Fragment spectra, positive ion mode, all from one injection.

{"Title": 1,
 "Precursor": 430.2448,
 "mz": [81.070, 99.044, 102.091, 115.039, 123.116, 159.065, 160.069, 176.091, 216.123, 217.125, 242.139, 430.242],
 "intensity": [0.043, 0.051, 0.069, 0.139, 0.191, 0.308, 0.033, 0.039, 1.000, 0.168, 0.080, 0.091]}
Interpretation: [M+H]+ of C21H35NO8, probably COC(=O)CCC(=O)OCCN1C(C)(C)CC(OC(=O)CCC(=O)OC)CC1(C)C. Class: Carboxylic acids and derivatives. Elutes at 239 s.
Peaks: 430.242: C21H36NO8+ (precursor) | 242.139: C12H20NO4+ loss of C9H16O4 | 216.123: C10H18NO4+ | 159.065: C7H11O4+ | 123.116: C9H15+ | 115.039: C5H7O3+ | 102.091: C5H12NO+ | 99.044: C5H7O2+ | 81.070: C6H9+
Possible structures for C21H35NO8 [M+H]+ (probability): COC(=O)CCC(=O)OCCN1C(C)(C)CC(OC(=O)CCC(=O)OC)CC1(C)C: 0.78 | other: 0.22

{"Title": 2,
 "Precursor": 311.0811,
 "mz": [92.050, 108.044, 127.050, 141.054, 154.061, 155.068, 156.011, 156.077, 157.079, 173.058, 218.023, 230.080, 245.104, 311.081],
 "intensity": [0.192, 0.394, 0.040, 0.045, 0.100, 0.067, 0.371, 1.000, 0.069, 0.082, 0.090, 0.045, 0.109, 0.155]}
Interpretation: [M+H]+ of C12H14N4O4S, probably Sulfadimethoxine, COc1cc(NS(=O)(=O)c2ccc(N)cc2)nc(OC)n1. Class: Benzene and substituted derivatives. Elutes at 267 s.
Peaks: 311.081: C12H15N4O4S+ (precursor) | 245.104: C12H13N4O2+ loss of H2O2S | 218.023: C6H8N3O4S+ loss of C6H7N | 156.077: C6H10N3O2+ loss of C6H5NO2S | 156.011: C6H6NO2S+ loss of C6H9N3O2 | 154.061: C6H8N3O2+ loss of C6H7NO2S | 141.054: C7H9O3+ loss of C5H6N4OS | 108.044: C6H6NO+ | 92.050: C6H6N+
Possible structures for C12H14N4O4S [M+H]+ (probability): Sulfadimethoxine, COc1cc(NS(=O)(=O)c2ccc(N)cc2)nc(OC)n1: 0.79 | sulphamoprine, COc1cc(OC)nc(NS(=O)(=O)c2ccc(N)cc2)n1: 0.09 | Sulfadoxine, COc1ncnc(NS(=O)(=O)c2ccc(N)cc2)c1OC: 0.05 | other: 0.07

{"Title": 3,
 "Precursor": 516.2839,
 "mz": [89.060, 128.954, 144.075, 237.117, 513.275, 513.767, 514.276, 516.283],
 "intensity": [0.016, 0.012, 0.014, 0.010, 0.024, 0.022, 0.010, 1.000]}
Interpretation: Best ion formula, uncertain: C22H46NO10S+. This scan alone may not settle the call. Elutes at 267 s.

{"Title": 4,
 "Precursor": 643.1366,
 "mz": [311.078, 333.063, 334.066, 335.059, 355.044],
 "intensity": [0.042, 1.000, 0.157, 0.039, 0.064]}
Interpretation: Best ion formula, uncertain: C24H28N8NaO8S2+. Elutes at 267 s.

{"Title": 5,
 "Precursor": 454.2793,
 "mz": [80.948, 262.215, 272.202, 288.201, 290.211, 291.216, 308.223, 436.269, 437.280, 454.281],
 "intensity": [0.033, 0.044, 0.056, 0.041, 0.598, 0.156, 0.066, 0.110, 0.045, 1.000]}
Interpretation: C24H40NO7+; most likely C24H39NO7 as [M+H]+. No structure assigned. Elutes at 272 s.
Peaks: 454.281: C24H40NO7+ (precursor) | 436.269: C24H38NO6+ loss of H2O | 290.211: C18H28NO2+ loss of C6H12O5

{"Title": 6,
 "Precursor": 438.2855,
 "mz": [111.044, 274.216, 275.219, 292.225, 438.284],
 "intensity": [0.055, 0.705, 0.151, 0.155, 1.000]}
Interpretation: Best ion formula, uncertain: C24H40NO6+. Elutes at 279 s.
Peaks: 438.284: C24H40NO6+ (precursor) | 274.216: C18H28NO+ loss of C6H12O5 | 111.044: C6H7O2+

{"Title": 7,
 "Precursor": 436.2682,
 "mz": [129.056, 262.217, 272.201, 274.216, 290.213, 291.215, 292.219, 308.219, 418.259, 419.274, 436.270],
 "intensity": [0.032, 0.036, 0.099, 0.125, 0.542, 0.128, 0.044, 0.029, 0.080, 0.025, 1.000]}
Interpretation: Composition C24H38NO6+; not identified further. Elutes at 293 s.

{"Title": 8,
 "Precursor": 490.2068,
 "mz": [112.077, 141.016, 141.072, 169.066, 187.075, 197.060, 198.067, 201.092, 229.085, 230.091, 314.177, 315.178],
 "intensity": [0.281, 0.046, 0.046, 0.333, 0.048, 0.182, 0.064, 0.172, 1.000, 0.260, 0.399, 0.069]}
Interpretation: Best ion formula, uncertain: C25H32NO9+. Class: Organooxygen compounds. Elutes at 296 s.
Peaks: 229.085: C14H13O3+ | 201.092: C13H13O2+ | 197.060: C13H9O2+ | 187.075: C12H11O2+ | 169.066: C12H9O+

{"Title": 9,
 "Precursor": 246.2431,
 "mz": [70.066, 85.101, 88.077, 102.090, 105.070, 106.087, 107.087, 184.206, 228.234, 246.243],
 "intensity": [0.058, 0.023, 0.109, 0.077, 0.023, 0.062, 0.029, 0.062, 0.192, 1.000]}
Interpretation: Composition C14H32NO2+; not identified further. This scan alone may not settle the call. Elutes at 306 s.
Peaks: 246.243: C14H32NO2+ (precursor) | 184.206: C12H26N+ loss of C2H6O2 | 85.101: C6H13+ loss of C8H19NO2

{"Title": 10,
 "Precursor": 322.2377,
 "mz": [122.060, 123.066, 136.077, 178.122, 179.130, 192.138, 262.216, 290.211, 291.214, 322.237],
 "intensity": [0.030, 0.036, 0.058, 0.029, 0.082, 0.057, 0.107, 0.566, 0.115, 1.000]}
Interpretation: [M+H]+ of C19H31NO3; a weak lead is methyl 12-(5-hydroxy-6-methyl-2-pyridinyl)dodecanoate, COC(=O)CCCCCCCCCCCc1ccc(O)c(C)n1 or something close to it. Elutes at 319 s.
Peaks: 322.237: C19H32NO3+ (precursor) | 290.211: C18H28NO2+ loss of CH4O | 262.216: C17H28NO+ loss of C2H4O2 | 192.138: C12H18NO+ loss of C7H14O2 | 179.130: C11H17NO+• | 122.060: C7H8NO+
Possible structures for C19H31NO3 [M+H]+ (probability): methyl 12-(5-hydroxy-6-methyl-2-pyridinyl)dodecanoate, COC(=O)CCCCCCCCCCCc1ccc(O)c(C)n1: 0.27 | other: 0.73

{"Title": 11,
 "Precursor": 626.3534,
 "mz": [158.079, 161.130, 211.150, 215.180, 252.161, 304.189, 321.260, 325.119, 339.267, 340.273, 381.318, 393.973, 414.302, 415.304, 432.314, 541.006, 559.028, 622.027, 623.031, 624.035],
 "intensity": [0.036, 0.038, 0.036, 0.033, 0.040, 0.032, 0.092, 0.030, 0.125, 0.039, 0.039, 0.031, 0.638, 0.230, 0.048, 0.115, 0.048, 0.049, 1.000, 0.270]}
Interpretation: C32H52NO11+; most likely C32H51NO11 as [M+H]+. No structure assigned. Some main peaks are unassigned, so the spectrum may be mixed. Elutes at 322 s.

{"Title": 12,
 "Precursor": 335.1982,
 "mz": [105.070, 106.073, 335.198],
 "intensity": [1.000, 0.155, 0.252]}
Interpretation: C19H23N6+; most likely C19H22N6 as [M+H]+. No structure assigned. This scan alone may not settle the call. Elutes at 329 s.
Peaks: 335.198: C19H23N6+ (precursor) | 105.070: C8H9+
Possible structures for C19H22N6 [M+H]+ (probability): 2-N,4-N-bis(2-phenylethyl)-1,3,5-triazine-2,4,6-triamine, Nc1nc(NCCc2ccccc2)nc(NCCc2ccccc2)n1: 0.05 | Cc1ccccc1CNc1nc(N)nc(NCc2ccccc2C)n1 (in silico): 0.04 | Cc1ccc(CNc2nc(N)nc(NCc3ccc(C)cc3)n2)cc1 (in silico): 0.03 | other: 0.88

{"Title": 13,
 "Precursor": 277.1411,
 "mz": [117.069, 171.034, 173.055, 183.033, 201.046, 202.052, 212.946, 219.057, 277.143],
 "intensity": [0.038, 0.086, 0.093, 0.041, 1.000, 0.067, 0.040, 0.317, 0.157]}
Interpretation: Composition C14H22NaO4+; not identified further. Another ion of the same compound would help confirm this. Some main peaks are unassigned, so the spectrum may be mixed. Elutes at 335 s.

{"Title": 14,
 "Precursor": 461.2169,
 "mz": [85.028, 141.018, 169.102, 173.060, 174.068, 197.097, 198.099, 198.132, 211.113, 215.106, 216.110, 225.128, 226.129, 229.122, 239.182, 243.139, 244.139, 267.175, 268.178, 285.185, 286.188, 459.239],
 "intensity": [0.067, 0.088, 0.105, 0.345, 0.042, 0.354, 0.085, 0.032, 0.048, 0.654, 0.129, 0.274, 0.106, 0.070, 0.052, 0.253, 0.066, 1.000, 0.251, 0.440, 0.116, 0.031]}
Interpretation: C25H33O8+; most likely C25H32O8 as [M+H]+. No structure assigned. Elutes at 340 s.
Peaks: 285.185: C19H25O2+ loss of C6H8O6 | 267.175: C19H23O+ loss of C6H10O7 | 243.139: C16H19O2+ | 229.122: C15H17O2+ | 225.128: C16H17O+ | 215.106: C14H15O2+ | 197.097: C14H13O+ | 173.060: C11H9O2+ | 169.102: C13H13+ | 141.018: C6H5O4+ | 85.028: C4H5O2+

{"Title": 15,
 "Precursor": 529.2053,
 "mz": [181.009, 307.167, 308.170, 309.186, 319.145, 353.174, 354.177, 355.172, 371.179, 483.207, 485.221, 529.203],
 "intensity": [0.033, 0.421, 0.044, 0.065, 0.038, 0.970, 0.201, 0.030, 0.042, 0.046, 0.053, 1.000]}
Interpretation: Best ion formula, uncertain: C26H34NaO10+. Another ion of the same compound would help confirm this. Elutes at 340 s.
Peaks: 529.203: C26H34NaO10+ (precursor) | 353.174: C22H25O4+ loss of C4H9NaO6 | 309.186: C21H25O2+ | 307.167: C19H24NaO2+

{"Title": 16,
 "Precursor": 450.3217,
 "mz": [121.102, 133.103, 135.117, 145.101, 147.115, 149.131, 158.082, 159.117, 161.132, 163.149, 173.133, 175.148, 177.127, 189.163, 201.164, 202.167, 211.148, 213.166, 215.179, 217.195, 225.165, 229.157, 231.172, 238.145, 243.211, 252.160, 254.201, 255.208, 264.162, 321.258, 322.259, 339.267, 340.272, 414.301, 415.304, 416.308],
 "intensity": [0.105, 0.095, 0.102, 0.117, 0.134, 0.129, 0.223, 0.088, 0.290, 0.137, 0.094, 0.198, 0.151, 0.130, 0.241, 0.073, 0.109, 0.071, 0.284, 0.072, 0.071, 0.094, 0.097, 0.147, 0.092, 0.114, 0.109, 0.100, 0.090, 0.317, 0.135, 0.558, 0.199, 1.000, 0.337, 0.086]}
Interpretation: [M+H]+ of C26H43NO5, probably Glycoursodeoxycholic acid, CC(CCC(=O)NCC(=O)O)C1CCC2C3C(O)CC4CC(O)CCC4(C)C3CCC12C. Class: Steroids and steroid derivatives. Elutes at 350 s.
Peaks: 414.301: C26H40NO3+ loss of 2 H2O | 321.258: C24H33+ loss of C2H11NO5 | 252.160: C14H22NO3+ loss of C12H22O2 | 243.211: C18H27+ | 238.145: C13H20NO3+ | 217.195: C16H25+ | 215.179: C16H23+ | 211.148: C16H19+ | 201.164: C15H21+ | 177.127: C12H17O+ | 175.148: C13H19+ | 173.133: C13H17+ | 161.132: C12H17+ | 159.117: C12H15+ | 145.101: C11H13+ | 135.117: C10H15+ | 121.102: C9H13+
Possible structures for C26H43NO5 [M+H]+ (probability): Glycoursodeoxycholic acid, CC(CCC(=O)NCC(=O)O)C1CCC2C3C(O)CC4CC(O)CCC4(C)C3CCC12C: 0.82 | glycodeoxycholic acid, CC(CCC(=O)NCC(=O)O)C1CCC2C3CCC4CC(O)CCC4(C)C3CC(O)C12C: 0.03 | other: 0.15

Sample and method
Organism or sample type: Homo sapiens
Mass spectrometer: maXis
Preparation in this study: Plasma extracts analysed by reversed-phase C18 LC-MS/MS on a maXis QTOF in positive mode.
Material: blood plasma
Method: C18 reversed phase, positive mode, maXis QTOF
Title: ONR - Human-Plasma - QTOF
Repository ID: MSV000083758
